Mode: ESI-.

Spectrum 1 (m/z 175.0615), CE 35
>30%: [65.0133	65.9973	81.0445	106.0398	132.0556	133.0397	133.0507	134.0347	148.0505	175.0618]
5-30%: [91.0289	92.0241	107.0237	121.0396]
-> Losses from the precursor: HCN to 148.0505, C2H2O to 133.0507, HNCO to 132.0556. Eluted at 10 s.

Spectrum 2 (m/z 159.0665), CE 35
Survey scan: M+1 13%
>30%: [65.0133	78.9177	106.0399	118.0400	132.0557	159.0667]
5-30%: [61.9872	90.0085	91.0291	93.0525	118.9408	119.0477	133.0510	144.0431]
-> Losses from the precursor: HCN to 132.0557. By mass alone: 133.0510 C5H9O4-. Eluted at 18 s.

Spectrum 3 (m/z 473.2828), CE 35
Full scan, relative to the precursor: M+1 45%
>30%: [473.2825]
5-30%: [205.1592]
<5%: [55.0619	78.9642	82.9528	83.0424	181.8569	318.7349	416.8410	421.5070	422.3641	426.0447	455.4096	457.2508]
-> Composition C28H42O4P-; not identified further. This scan alone may not settle the call. Eluted at 26 s.

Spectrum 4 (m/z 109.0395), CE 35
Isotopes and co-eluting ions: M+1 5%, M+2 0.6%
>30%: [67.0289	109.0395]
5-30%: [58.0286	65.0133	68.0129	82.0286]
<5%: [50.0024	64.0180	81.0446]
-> Losses from the precursor: HCN to 82.0286, C2H2O to 67.0289. Eluted at 2 s.

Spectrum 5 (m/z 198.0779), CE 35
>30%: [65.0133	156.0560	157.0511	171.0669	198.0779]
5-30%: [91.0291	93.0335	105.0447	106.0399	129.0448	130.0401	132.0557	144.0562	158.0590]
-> Composition C10H8N5-; not identified further. This scan alone may not settle the call. Eluted at 21 s.

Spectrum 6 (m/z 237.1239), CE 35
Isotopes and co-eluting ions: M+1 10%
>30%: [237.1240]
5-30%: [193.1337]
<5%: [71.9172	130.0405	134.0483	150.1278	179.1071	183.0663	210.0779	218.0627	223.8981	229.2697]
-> Best ion formula, uncertain: C12H17N2O3-. Eluted at 3 s.

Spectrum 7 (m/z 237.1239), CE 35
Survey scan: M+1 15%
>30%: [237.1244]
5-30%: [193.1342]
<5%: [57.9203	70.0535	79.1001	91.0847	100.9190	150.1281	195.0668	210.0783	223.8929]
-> [M-H]- of C12H18N2O3; a weak lead is Secobarbital, C=CCC1(C(C)CCC)C(O)=NC(=O)N=C1O or something close to it. Eluted at 26 s.
Candidates for C12H18N2O3 [M-H]-, with the chance of each: Secobarbital, C=CCC1(C(C)CCC)C(O)=NC(=O)N=C1O 0.31 | something else 0.69
Fragment ions: 193.1342 C11H17N2O- (loss of CO2) | 237.1244 C12H17N2O3- precursor

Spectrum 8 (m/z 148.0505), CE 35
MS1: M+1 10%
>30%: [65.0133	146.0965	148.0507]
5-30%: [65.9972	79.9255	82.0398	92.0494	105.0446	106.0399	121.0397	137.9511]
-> Losses from the precursor: HCN to 121.0397, C2H2O to 106.0399, HNCO to 105.0446. Eluted at 6 s.

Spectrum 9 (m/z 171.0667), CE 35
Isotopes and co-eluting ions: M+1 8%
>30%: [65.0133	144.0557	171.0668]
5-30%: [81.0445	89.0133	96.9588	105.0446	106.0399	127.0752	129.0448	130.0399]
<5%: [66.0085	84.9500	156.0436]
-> Best ion formula, uncertain: C9H7N4-. The call may need more than this one scan. Eluted at 6 s.

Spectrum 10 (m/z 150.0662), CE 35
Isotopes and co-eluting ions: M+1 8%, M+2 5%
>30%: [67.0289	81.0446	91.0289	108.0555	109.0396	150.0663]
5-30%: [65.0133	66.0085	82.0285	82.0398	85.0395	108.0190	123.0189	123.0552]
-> Losses from the precursor: HCN to 123.0552, C2H2O to 108.0555. Eluted at 5 s.

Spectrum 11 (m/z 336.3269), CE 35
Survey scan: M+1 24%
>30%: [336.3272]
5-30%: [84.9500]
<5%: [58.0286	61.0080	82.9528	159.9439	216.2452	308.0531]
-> Best ion formula, uncertain: C22H42NO-. This scan alone may not settle the call. Eluted at 8 s.

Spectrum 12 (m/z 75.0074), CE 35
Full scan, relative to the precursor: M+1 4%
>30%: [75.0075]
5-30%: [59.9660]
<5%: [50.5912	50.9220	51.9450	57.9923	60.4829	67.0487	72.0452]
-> Likely inorganic or metal-containing ion. This scan alone may not settle the call. Eluted at 3 s.

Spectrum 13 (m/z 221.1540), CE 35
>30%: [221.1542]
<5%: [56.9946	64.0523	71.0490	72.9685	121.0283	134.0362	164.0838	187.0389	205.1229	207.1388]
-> Best ion formula, uncertain: C14H21O2-. This scan alone may not settle the call. Eluted at 20 s.

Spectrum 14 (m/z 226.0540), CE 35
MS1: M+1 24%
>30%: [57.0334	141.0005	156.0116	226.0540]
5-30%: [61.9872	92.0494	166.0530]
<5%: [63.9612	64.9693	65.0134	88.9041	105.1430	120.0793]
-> Composition C10H12NO3S-; not identified further. Eluted at 15 s.

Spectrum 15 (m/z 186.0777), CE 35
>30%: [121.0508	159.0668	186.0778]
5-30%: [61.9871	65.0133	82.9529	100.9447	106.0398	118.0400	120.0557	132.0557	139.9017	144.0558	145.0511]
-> Best ion formula, uncertain: C9H8N5-. This scan alone may not settle the call. Eluted at 7 s.

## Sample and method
Mass spectrometer: Q Exactive
This injection: treatment: unamended control (no labelled homarine); material: marine particulate matter on filter; setting: Puget Sound seawater, 8 m depth, summer; method: HILIC negative mode DDA; time: 0 hours; latitude and longitude as deposited: 48.15 N, 123.01 W
Dataset: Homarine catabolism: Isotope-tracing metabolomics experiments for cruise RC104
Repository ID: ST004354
